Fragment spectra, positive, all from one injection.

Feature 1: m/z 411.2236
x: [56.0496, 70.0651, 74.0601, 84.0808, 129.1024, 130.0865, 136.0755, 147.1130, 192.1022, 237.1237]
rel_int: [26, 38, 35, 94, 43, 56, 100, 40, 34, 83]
ion: ["C3H6N+", "C4H8N+", "C3H8NO+", "C5H10N+", "C6H13N2O+", "C6H12NO2+", "C8H10NO+", "C6H15N2O2+", "C11H14NO2+", "C12H17N2O3+ (loss of C7H14N2O3)"]
Interpretation: [M+H]+ of C19H30N4O6; probably Thr-Tyr-Lys, CC(O)C(N)C(=O)NC(Cc1ccc(O)cc1)C(=O)NC(CCCCN)C(=O)O or a near isomer. RT = 12.9 min Energy setting: 50.
Candidates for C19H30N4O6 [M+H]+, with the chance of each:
- Thr-Tyr-Lys, CC(O)C(N)C(=O)NC(Cc1ccc(O)cc1)C(=O)NC(CCCCN)C(=O)O, p=72%
- not listed, p=28%

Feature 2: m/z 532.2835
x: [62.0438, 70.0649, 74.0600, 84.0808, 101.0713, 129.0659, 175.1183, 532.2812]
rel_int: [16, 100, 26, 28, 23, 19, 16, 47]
ion: [null, "C4H8N+", "C3H8NO+", "C5H10N+", "C4H9N2O+", "C5H9N2O2+", "C6H15N4O2+", "precursor"]
Interpretation: Tentative composition C20H38N9O8+. This scan alone may not settle the call. RT = 12.9 min Energy setting: 50.

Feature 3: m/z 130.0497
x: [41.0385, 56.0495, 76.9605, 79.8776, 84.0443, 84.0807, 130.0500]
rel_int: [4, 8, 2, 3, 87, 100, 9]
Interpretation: Ion formula C5H8NO3+; adduct and structure open. May be an in-source fragment. RT = 12.9 min Energy setting: 50.

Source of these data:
Source: Escherichia coli
Acquired on: Thermo Orbitrap Exploris 240
Strain: clinical isolate
Time: 2 h
Treatment: untreated growth control
Material: culture supernatant
Title: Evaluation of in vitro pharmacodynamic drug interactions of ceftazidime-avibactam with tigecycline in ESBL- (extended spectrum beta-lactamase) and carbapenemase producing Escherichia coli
